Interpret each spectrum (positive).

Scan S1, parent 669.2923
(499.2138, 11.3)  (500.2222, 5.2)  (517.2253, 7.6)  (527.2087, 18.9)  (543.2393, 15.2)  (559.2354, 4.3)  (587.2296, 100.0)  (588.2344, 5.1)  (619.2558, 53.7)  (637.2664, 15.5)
Tentative composition C37H41N4O8+. Class: Tetrapyrroles and derivatives. (p = 0.68). CE 27.5.
Fragment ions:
- 637.2664 C36H37N4O7+ (loss of CH4O)
- 619.2558 C36H35N4O6+ (loss of CH6O2)
- 587.2296 C35H31N4O5+ (loss of C2H10O3)
- 527.2087 C32H31O7+
- 499.2138 C31H31O6+

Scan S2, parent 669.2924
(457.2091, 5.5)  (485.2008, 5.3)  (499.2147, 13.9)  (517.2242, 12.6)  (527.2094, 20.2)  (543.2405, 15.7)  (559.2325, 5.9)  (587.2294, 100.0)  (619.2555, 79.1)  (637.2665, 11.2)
Tentative composition C37H41N4O8+. Class: Tetrapyrroles and derivatives. (p = 0.68). CE 27.5.
Fragment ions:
- 637.2665 C36H37N4O7+ (loss of CH4O)
- 619.2555 C36H35N4O6+ (loss of CH6O2)
- 587.2294 C35H31N4O5+ (loss of C2H10O3)
- 527.2094 C32H31O7+
- 499.2147 C31H31O6+
- 457.2091 C23H29N4O6+

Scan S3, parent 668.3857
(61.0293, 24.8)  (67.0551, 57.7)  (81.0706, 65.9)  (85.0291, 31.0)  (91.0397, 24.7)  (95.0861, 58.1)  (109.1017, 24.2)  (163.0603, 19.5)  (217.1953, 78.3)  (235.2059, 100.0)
Tentative composition C31H58NO14+. CE 27.5.
Fragment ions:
- 235.2059 C16H27O+
- 217.1953 C16H25+
- 163.0603 C6H11O5+
- 109.1017 C8H13+
- 95.0861 C7H11+
- 91.0397 C3H7O3+
- 85.0291 C4H5O2+
- 81.0706 C6H9+
- 67.0551 C5H7+
- 61.0293 C2H5O2+

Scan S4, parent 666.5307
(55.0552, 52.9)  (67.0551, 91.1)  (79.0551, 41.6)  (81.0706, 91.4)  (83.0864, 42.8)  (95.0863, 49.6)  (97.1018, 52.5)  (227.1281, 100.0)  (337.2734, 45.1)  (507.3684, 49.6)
By mass alone: 97.1018 C7H13+, 95.0863 C7H11+, 81.0706 C6H9+. No confident formula. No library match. CE 27.5.

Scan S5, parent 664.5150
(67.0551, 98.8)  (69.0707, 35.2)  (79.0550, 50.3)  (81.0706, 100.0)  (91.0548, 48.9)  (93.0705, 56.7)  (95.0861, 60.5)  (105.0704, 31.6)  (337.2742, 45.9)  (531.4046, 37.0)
Tentative composition C39H70NO7+. CE 27.5.
Fragment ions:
- 531.4046 C33H55O5+
- 337.2742 C21H37O3+
- 105.0704 C8H9+
- 95.0861 C7H11+
- 93.0705 C7H9+
- 91.0548 C7H7+
- 81.0706 C6H9+
- 79.0550 C6H7+
- 69.0707 C5H9+
- 67.0551 C5H7+

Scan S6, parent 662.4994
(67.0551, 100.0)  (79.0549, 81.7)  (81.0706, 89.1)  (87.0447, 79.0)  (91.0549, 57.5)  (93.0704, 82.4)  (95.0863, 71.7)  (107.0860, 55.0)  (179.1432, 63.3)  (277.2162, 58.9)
Tentative composition C39H68NO7+. (p = 0.56). CE 27.5.
Fragment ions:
- 277.2162 C18H29O2+
- 179.1432 C12H19O+
- 107.0860 C8H11+
- 95.0863 C7H11+
- 93.0704 C7H9+
- 91.0549 C7H7+
- 87.0447 C4H7O2+
- 81.0706 C6H9+
- 79.0549 C6H7+
- 67.0551 C5H7+

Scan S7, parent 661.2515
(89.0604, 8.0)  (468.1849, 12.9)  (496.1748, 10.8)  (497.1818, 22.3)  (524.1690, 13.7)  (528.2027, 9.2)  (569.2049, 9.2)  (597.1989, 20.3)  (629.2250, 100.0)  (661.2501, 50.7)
By mass alone: 89.0604 C4H9O2+. No confident formula. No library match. CE 27.5.

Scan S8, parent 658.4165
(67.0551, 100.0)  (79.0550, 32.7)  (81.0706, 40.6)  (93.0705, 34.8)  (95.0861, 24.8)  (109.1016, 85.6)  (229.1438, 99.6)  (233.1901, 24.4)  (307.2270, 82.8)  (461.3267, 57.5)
C34H60NO11+; most likely C34H56O11 as [M+NH4]+. No structure assigned. (p = 0.84). CE 27.5.
Fragment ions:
- 461.3267 C28H45O5+
- 307.2270 C19H31O3+
- 233.1901 C16H25O+
- 229.1438 C12H21O4+
- 109.1016 C8H13+
- 95.0861 C7H11+
- 93.0705 C7H9+
- 81.0706 C6H9+
- 79.0550 C6H7+
- 67.0551 C5H7+

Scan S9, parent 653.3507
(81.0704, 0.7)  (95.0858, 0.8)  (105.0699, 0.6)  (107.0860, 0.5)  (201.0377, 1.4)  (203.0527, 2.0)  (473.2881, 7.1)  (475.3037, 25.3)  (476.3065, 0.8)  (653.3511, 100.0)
[M+Na]+ of C32H54O12; a weak lead is Lyciumoside I, C=CC(C)(CCC=C(C)CCC=C(C)CCC=C(C)COC1OC(CO)C(O)C(O)C1O)OC1OC(CO)C(O)C(O)C1O or something close to it. (p = 0.60). CE 27.5.
Fragment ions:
- 653.3511 C32H54NaO12+ (precursor)
- 475.3037 C26H44NaO6+
- 473.2881 C26H42NaO6+
- 203.0527 C6H12NaO6+
- 201.0377 C6H10NaO6+
Chance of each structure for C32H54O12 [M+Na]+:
- Lyciumoside I, C=CC(C)(CCC=C(C)CCC=C(C)CCC=C(C)COC1OC(CO)C(O)C(O)C1O)OC1OC(CO)C(O)C(O)C1O (0.06)
- CC(=CCCC(C)=CCOC1OC(CO)C(O)C(O)C1O)CCC=C(C)CCC=C(C)COC1OC(CO)C(O)C(O)C1O (0.04)
- something else (0.90)

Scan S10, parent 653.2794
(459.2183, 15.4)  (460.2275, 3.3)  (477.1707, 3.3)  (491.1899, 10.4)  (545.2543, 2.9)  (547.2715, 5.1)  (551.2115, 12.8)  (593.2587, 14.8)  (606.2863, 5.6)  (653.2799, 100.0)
Mass differences fit C2H4O2 to 593.2587. No confident formula. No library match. CE 27.5.

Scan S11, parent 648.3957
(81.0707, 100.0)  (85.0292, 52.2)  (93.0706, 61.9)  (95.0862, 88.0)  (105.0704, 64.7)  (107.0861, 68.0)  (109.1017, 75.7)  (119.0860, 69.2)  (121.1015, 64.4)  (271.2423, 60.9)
[M+NH4]+ of C32H54O12; a weak lead is Lyciumoside I, C=CC(C)(CCC=C(C)CCC=C(C)CCC=C(C)COC1OC(CO)C(O)C(O)C1O)OC1OC(CO)C(O)C(O)C1O or something close to it. (p = 0.54). CE 27.5.
Fragment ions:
- 271.2423 C20H31+
- 121.1015 C9H13+
- 119.0860 C9H11+
- 109.1017 C8H13+
- 107.0861 C8H11+
- 105.0704 C8H9+
- 95.0862 C7H11+
- 93.0706 C7H9+
- 85.0292 C4H5O2+
- 81.0707 C6H9+

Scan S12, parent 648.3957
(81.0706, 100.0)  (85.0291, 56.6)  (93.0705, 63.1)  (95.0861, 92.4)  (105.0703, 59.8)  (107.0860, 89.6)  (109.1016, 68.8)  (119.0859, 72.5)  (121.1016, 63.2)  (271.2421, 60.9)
[M+NH4]+ of C32H54O12; a weak lead is Lyciumoside I, C=CC(C)(CCC=C(C)CCC=C(C)CCC=C(C)COC1OC(CO)C(O)C(O)C1O)OC1OC(CO)C(O)C(O)C1O or something close to it. Class: Prenol lipids. (p = 0.54). CE 27.5.
Fragment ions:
- 271.2421 C20H31+
- 121.1016 C9H13+
- 119.0859 C9H11+
- 109.1016 C8H13+
- 107.0860 C8H11+
- 105.0703 C8H9+
- 95.0861 C7H11+
- 93.0705 C7H9+
- 85.0291 C4H5O2+
- 81.0706 C6H9+

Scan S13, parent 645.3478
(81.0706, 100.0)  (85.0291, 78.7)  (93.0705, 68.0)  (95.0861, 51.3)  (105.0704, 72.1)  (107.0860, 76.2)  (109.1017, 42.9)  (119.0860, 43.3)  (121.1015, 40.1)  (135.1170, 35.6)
C32H53O13+; most likely C32H52O13 as [M+H]+. No structure assigned. (p = 0.79). CE 27.5.
Fragment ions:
- 135.1170 C10H15+
- 121.1015 C9H13+
- 119.0860 C9H11+
- 109.1017 C8H13+
- 107.0860 C8H11+
- 105.0704 C8H9+
- 95.0861 C7H11+
- 93.0705 C7H9+
- 85.0291 C4H5O2+
- 81.0706 C6H9+

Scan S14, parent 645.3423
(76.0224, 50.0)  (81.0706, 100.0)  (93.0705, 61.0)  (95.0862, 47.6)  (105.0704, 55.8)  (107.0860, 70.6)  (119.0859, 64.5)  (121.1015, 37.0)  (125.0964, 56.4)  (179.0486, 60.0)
Ranked ion formulas (unconfirmed): C39H49O8+, score 0.51. If right, neutral C39H48O8, [M+H]+. Assuming C39H49O8+: fragments: 125.0964 C8H13O+, 121.1015 C9H13+, 119.0859 C9H11+, 107.0860 C8H11+, 105.0704 C8H9+, 95.0862 C7H11+, 93.0705 C7H9+, 81.0706 C6H9+. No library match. CE 27.5.

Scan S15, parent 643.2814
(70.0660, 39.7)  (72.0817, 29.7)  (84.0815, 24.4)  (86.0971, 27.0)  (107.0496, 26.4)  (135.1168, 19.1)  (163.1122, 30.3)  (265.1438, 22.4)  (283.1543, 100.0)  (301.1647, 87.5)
By mass alone: 163.1122 C11H15O+, 135.1168 C10H15+, 107.0496 C7H7O+, 86.0971 C5H12N+, 84.0815 C5H10N+. Commonly read as 86.0971 (leucine or isoleucine immonium), 84.0815 (lysine or pipecolate immonium), though other structures fit. No confident formula. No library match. CE 27.5.

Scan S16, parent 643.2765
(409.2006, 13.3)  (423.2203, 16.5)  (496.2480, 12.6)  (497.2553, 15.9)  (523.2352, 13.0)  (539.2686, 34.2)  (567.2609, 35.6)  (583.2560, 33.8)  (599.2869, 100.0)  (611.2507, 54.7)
Mass differences fit CH4O to 611.2507, CO2 to 599.2869, C2H4O2 to 583.2560. Ranked ion formulas (unconfirmed): C35H39N4O8+, score 0.27. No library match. CE 27.5.

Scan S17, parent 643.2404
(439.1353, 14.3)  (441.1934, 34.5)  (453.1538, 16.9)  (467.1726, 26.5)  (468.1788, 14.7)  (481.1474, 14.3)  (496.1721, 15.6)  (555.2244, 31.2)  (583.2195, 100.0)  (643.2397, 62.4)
C34H35N4O9+; most likely C34H34N4O9 as [M+H]+. No structure assigned. (p = 0.80). CE 27.5.
Fragment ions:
- 643.2397 C34H35N4O9+ (precursor)
- 583.2195 C32H31N4O7+ (loss of C2H4O2)
- 555.2244 C31H31N4O6+ (loss of C3H4O3)
- 496.1721 C25H26N3O8+
- 468.1788 C24H26N3O7+
- 453.1538 C23H23N3O7+•
- 439.1353 C31H19O3+

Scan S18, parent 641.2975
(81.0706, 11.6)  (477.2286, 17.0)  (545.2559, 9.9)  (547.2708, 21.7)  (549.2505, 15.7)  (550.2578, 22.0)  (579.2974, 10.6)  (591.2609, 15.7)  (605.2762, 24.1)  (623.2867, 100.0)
C36H41N4O7+; most likely C36H40N4O7 as [M+H]+. No structure assigned. (p = 0.85). CE 27.5.
Fragment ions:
- 623.2867 C36H39N4O6+ (loss of H2O)
- 605.2762 C36H37N4O5+ (loss of 2 H2O)
- 591.2609 C35H35N4O5+ (loss of CH6O2)
- 579.2974 C35H39N4O4+ (loss of CH2O3)
- 550.2578 C30H36N3O7+ (loss of C6H5N)
- 549.2505 C33H33N4O4+ (loss of C3H8O3)
- 81.0706 C6H9+

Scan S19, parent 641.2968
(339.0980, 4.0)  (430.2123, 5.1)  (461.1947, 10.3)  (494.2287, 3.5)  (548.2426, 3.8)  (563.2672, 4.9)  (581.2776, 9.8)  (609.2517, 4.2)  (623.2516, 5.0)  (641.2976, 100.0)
Mass differences fit C2H4O2 to 581.2776. No confident formula. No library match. CE 27.5.

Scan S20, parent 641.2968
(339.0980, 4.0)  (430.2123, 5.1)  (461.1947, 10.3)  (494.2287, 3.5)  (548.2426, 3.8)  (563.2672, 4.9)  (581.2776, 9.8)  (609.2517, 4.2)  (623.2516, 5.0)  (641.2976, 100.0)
Mass differences fit C2H4O2 to 581.2776. No confident formula. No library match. CE 27.5.

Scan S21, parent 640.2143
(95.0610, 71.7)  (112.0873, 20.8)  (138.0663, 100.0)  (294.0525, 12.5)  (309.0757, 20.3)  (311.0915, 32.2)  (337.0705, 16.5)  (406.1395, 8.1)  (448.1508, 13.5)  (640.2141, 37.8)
C31H34N3O12+; most likely C31H33N3O12 as [M+H]+. No structure assigned. (p = 0.78). CE 27.5.
Fragment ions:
- 640.2141 C31H34N3O12+ (precursor)
- 448.1508 C24H22N3O6+
- 337.0705 C17H11N3O5+•
- 311.0915 C18H15O5+
- 294.0525 C15H8N3O4+
- 138.0663 C6H8N3O+
- 112.0873 C5H10N3+
- 95.0610 C5H7N2+

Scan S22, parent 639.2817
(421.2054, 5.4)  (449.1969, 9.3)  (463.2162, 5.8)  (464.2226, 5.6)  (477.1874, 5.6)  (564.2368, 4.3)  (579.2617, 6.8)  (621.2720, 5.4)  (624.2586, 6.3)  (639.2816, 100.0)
C36H39N4O7+; most likely C36H38N4O7 as [M+H]+. No structure assigned. Class: Tetrapyrroles and derivatives. (p = 0.81). CE 27.5.
Fragment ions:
- 639.2816 C36H39N4O7+ (precursor)
- 624.2586 C35H36N4O7+•
- 621.2720 C36H37N4O6+ (loss of H2O)
- 579.2617 C34H35N4O5+ (loss of C2H4O2)
- 564.2368 C33H32N4O5+•
- 464.2226 C31H30NO3+
- 463.2162 C31H29NO3+•
- 449.1969 C27H29O6+
- 421.2054 C29H27NO2+•

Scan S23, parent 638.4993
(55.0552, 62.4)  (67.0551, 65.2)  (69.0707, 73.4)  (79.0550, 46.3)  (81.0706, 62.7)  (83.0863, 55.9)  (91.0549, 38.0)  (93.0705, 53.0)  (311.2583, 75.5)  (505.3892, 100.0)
Tentative composition C37H68NO7+. CE 27.5.
Fragment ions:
- 505.3892 C31H53O5+
- 311.2583 C19H35O3+
- 93.0705 C7H9+
- 91.0549 C7H7+
- 83.0863 C6H11+
- 81.0706 C6H9+
- 79.0550 C6H7+
- 69.0707 C5H9+
- 67.0551 C5H7+
- 55.0552 C4H7+

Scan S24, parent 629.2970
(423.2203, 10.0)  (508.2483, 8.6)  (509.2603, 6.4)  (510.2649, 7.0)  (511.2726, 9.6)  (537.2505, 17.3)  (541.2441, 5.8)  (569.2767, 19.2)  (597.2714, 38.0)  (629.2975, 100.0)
Mass differences fit CH4O to 597.2714, C2H4O2 to 569.2767. No confident formula. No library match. CE 27.5.

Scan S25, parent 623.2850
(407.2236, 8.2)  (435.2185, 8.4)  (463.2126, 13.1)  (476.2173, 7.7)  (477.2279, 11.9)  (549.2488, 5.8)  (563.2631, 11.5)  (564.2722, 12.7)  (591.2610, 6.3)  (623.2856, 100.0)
Mass differences fit CH4O to 591.2610, C6H10O4 to 477.2279. No confident formula. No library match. CE 27.5.

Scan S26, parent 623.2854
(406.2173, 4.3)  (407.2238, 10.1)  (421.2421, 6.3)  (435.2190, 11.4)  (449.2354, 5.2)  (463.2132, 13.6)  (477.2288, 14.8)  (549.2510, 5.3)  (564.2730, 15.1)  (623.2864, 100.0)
Mass differences fit C6H10O4 to 477.2288. No confident formula. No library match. CE 27.5.

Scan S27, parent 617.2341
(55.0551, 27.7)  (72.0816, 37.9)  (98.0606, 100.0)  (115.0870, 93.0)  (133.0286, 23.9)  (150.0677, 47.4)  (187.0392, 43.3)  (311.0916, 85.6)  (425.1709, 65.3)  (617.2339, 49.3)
Ranked ion formulas (unconfirmed): C30H37N2O12+, score 0.62. If right, neutral C30H36N2O12, [M+H]+. Assuming C30H37N2O12+: main product ions: 425.1709 C23H25N2O6+, 311.0916 C18H15O5+, 187.0392 C11H7O3+, 133.0286 C8H5O2+, 115.0870 C5H11N2O+, 98.0606 C5H8NO+, 72.0816 C4H10N+, 55.0551 C4H7+. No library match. CE 27.5.

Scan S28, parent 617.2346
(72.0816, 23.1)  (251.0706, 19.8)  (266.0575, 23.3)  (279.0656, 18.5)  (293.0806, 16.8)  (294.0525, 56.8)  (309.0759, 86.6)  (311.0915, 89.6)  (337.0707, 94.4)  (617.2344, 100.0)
Ranked ion formulas (unconfirmed): C30H37N2O12+, score 0.81. If right, neutral C30H36N2O12, [M+H]+. Assuming C30H37N2O12+: fragments: 337.0707 C19H13O6+, 311.0915 C18H15O5+, 309.0759 C18H13O5+, 279.0656 C17H11O4+, 251.0706 C16H11O3+, 72.0816 C4H10N+. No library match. CE 27.5.

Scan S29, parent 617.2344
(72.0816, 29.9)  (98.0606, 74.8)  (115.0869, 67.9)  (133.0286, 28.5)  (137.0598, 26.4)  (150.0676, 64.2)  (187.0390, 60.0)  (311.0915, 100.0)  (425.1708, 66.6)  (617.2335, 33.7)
Ranked ion formulas (unconfirmed): C30H37N2O12+, score 0.55. If right, neutral C30H36N2O12, [M+H]+. Assuming C30H37N2O12+: main product ions: 425.1708 C23H25N2O6+, 311.0915 C18H15O5+, 187.0390 C11H7O3+, 137.0598 C8H9O2+, 133.0286 C8H5O2+, 115.0869 C5H11N2O+, 98.0606 C5H8NO+, 72.0816 C4H10N+. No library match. CE 27.5.

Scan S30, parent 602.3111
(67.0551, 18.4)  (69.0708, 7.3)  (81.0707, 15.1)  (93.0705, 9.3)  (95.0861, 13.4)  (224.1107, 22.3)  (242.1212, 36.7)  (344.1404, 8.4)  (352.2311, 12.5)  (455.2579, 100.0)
By mass alone: 95.0861 C7H11+, 93.0705 C7H9+, 81.0707 C6H9+. No confident formula. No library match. CE 27.5.

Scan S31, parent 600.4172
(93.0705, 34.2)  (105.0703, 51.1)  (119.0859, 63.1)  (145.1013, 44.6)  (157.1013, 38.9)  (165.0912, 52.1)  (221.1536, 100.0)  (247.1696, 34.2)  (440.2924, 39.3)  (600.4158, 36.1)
By mass alone: 157.1013 C12H13+, 145.1013 C11H13+, 119.0859 C9H11+, 105.0703 C8H9+, 93.0705 C7H9+. Ranked ion formulas (unconfirmed): C36H59NO4P+, score 0.12. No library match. CE 27.5.

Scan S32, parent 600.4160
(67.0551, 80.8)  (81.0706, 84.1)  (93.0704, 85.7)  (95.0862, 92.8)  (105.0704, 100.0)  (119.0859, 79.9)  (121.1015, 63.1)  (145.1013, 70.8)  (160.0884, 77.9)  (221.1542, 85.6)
By mass alone: 145.1013 C11H13+, 121.1015 C9H13+, 119.0859 C9H11+, 105.0704 C8H9+, 95.0862 C7H11+, 93.0704 C7H9+, 81.0706 C6H9+. No confident formula. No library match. CE 27.5.

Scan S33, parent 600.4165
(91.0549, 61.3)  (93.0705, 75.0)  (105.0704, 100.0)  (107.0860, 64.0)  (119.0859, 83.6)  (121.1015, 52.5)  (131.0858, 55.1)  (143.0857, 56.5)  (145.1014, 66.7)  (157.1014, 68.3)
By mass alone: 157.1014 C12H13+, 145.1014 C11H13+, 143.0857 C11H11+, 131.0858 C10H11+, 121.1015 C9H13+, 119.0859 C9H11+, 107.0860 C8H11+, 105.0704 C8H9+, 93.0705 C7H9+, 91.0549 C7H7+. Commonly read as 91.0549 (benzyl or tropylium), though other structures fit. No confident formula. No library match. CE 27.5.

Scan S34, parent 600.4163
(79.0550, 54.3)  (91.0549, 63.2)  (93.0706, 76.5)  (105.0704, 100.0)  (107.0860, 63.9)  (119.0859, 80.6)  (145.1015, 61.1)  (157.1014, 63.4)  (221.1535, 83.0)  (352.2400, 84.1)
By mass alone: 157.1014 C12H13+, 145.1015 C11H13+, 119.0859 C9H11+, 107.0860 C8H11+, 105.0704 C8H9+, 93.0706 C7H9+, 91.0549 C7H7+, 79.0550 C6H7+. Commonly read as 91.0549 (benzyl or tropylium), though other structures fit. No confident formula. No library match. CE 27.5.

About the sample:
Study organism: Lycium chinense
MS platform: Q Exactive
Title: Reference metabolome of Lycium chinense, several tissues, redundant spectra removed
